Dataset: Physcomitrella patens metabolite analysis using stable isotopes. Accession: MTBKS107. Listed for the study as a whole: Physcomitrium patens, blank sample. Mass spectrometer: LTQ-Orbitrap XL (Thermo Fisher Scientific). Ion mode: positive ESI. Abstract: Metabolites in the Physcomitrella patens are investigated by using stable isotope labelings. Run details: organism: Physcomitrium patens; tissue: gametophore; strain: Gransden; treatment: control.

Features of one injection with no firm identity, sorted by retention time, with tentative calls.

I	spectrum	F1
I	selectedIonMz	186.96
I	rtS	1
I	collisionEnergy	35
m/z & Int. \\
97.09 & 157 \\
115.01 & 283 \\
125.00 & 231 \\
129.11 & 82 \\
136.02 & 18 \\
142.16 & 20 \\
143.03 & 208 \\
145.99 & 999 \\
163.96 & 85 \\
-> Likely inorganic or metal-containing ion. This scan alone may not settle the call.

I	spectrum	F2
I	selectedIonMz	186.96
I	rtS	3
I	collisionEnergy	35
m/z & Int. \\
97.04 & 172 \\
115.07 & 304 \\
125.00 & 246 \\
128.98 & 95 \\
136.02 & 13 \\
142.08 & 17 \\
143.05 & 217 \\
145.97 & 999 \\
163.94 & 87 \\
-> Likely inorganic or metal-containing ion. This scan alone may not settle the call.

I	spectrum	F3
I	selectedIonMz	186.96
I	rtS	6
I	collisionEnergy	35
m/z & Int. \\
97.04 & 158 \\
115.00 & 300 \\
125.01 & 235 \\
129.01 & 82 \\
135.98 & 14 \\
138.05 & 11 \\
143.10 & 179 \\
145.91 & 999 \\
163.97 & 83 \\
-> Likely inorganic or metal-containing ion. This scan alone may not settle the call.

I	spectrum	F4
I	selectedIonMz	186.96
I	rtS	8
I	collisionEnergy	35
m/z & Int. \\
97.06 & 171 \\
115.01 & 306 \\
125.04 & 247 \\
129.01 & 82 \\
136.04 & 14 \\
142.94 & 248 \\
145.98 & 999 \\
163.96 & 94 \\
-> Likely inorganic or metal-containing ion. This scan alone may not settle the call.

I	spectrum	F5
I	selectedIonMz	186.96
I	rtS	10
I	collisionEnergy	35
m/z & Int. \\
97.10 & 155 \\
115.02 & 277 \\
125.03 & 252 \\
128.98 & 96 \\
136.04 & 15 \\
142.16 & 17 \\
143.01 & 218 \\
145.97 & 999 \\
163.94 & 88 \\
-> Likely inorganic or metal-containing ion. This scan alone may not settle the call.

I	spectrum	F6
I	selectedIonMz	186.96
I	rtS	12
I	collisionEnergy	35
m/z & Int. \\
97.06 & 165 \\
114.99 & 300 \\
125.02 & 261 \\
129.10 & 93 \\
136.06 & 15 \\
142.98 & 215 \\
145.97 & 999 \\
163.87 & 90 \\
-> Likely inorganic or metal-containing ion. This scan alone may not settle the call.

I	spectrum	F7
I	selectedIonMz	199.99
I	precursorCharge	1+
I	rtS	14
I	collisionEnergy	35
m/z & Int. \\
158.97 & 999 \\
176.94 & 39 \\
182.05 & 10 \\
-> Likely inorganic or metal-containing ion. This scan alone may not settle the call.

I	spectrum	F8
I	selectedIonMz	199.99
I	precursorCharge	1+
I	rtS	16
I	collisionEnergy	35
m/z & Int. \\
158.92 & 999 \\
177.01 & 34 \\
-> Likely inorganic or metal-containing ion. This scan alone may not settle the call.

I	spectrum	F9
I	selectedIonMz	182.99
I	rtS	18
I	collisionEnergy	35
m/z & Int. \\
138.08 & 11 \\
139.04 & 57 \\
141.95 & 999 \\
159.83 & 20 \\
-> Likely inorganic or metal-containing ion.

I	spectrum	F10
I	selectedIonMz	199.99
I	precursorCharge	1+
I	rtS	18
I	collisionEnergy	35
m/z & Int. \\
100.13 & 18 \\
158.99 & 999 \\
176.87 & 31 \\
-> Likely inorganic or metal-containing ion. This scan alone may not settle the call.

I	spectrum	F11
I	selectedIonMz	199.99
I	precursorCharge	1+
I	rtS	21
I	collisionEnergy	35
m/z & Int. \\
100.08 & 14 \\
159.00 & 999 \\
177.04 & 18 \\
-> Likely inorganic or metal-containing ion. This scan alone may not settle the call.

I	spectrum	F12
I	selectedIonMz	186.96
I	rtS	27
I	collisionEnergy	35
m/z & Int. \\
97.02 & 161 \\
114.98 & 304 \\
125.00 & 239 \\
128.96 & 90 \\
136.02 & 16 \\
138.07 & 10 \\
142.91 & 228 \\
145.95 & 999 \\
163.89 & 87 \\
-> Likely inorganic or metal-containing ion.

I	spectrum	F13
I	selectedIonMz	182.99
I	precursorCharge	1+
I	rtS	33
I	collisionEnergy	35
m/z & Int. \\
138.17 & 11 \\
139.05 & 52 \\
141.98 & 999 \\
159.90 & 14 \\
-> Likely inorganic or metal-containing ion.

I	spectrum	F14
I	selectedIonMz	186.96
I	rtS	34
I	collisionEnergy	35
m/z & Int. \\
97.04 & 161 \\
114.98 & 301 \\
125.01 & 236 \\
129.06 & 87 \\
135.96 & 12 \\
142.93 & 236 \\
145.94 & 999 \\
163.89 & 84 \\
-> Likely inorganic or metal-containing ion.

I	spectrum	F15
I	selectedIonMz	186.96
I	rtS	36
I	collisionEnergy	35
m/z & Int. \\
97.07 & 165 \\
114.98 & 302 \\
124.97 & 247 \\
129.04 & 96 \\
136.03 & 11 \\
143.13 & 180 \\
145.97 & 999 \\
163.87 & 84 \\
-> Likely inorganic or metal-containing ion.

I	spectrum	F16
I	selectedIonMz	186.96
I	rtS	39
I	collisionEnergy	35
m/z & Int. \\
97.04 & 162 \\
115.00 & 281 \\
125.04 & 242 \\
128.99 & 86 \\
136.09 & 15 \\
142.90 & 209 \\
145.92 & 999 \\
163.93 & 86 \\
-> Likely inorganic or metal-containing ion. This scan alone may not settle the call.
